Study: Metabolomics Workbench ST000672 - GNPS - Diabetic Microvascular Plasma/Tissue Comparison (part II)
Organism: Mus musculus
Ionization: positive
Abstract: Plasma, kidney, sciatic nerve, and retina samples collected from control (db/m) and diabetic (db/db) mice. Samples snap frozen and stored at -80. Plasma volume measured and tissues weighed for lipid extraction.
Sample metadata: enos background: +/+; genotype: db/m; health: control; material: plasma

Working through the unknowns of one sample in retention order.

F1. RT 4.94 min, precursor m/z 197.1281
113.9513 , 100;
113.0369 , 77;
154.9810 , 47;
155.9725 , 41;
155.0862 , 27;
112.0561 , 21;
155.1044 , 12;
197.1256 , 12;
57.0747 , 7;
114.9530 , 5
Tentative composition C10H17N2O2+. The call may need more than this one scan.

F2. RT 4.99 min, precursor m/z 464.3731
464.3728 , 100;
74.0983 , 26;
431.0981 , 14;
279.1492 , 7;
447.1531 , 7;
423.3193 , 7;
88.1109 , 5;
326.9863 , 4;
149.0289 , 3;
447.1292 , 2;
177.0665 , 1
Tentative composition C28H50NO4+. This scan alone may not settle the call.

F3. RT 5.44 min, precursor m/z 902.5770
625.5134 , 100;
902.5740 , 43 [precursor];
885.5526 , 12 [C47H82O13P+ loss of NH3];
341.3044 , 5 [C21H41O3+]
Likely formula C47H81O13P ([M+NH4]+, ion C47H85NO13P+). This scan alone may not settle the call.

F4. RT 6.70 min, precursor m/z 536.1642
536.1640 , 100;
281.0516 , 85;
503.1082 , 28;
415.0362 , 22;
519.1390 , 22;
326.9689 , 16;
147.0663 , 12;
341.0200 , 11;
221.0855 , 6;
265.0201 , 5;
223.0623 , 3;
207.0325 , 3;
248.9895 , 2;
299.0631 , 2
Reads as siloxane background ion.

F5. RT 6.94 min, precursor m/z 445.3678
445.3661 , 100 [precursor];
289.2888 , 13 [C21H37+];
417.3716 , 12 [C28H49O2+ loss of CO];
427.3578 , 11 [C29H47O2+ loss of H2O];
139.0748 , 11 [C8H11O2+];
307.2993 , 10 [C21H39O+];
417.3556 , 5;
95.0882 , 4;
193.0799 , 4;
69.0728 , 3;
135.1121 , 3;
163.1438 , 3;
163.1536 , 3;
71.0886 , 2;
57.0720 , 2;
231.1403 , 2 [C15H19O2+];
221.1272 , 2;
165.0493 , 2;
307.3152 , 1;
67.0565 , 1;
109.0993 , 1;
81.0734 , 1;
315.1754 , 1;
149.0911 , 1;
123.0814 , 1 [C8H11O+];
121.0989 , 1;
97.1019 , 1 [C7H13+];
186.1251 , 1
Tentative composition C29H49O3+. This scan alone may not settle the call.

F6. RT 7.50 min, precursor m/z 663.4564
663.4555 , 100 [precursor];
495.2681 , 37 [C30H40O4P+];
607.3929 , 36 [C38H56O4P+ loss of C4H8];
551.3295 , 27 [C34H48O4P+];
439.2018 , 12 [C26H32O4P+];
383.1485 , 3;
646.5584 , 2;
327.0642 , 1;
383.1304 , 1
[M+H]+ of C42H63O4P, probably Tris(2,4-di-tert-butylphenyl)phosphate, CC(C)(C)c1ccc(OP(=O)(Oc2ccc(C(C)(C)C)cc2C(C)(C)C)Oc2ccc(C(C)(C)C)cc2C(C)(C)C)c(C(C)(C)C)c1.
Possible structures for C42H63O4P [M+H]+ (probability): Tris(2,4-di-tert-butylphenyl)phosphate, CC(C)(C)c1ccc(OP(=O)(Oc2ccc(C(C)(C)C)cc2C(C)(C)C)Oc2ccc(C(C)(C)C)cc2C(C)(C)C)c(C(C)(C)C)c1, p=0.79; tris(3,5-ditert-butylphenyl) phosphate, CC(C)(C)c1cc(OP(=O)(Oc2cc(C(C)(C)C)cc(C(C)(C)C)c2)Oc2cc(C(C)(C)C)cc(C(C)(C)C)c2)cc(C(C)(C)C)c1, p=0.04; not listed, p=0.17

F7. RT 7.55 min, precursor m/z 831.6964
831.6954 , 100 [precursor];
184.0739 , 22 [C5H15NO4P+];
773.6294 , 16;
772.4994 , 1;
576.4948 , 1;
648.5024 , 1 [C35H71NO7P+];
813.6708 , 1;
465.3450 , 1;
773.6867 , 1;
185.0738 , 1;
441.3020 , 1
A weak lead: SM 42:1;O3, C47H95N2O7P, [M+H]+.

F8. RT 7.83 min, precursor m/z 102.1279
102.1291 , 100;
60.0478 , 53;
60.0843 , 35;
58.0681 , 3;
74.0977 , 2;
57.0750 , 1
Tentative composition C6H16N+.
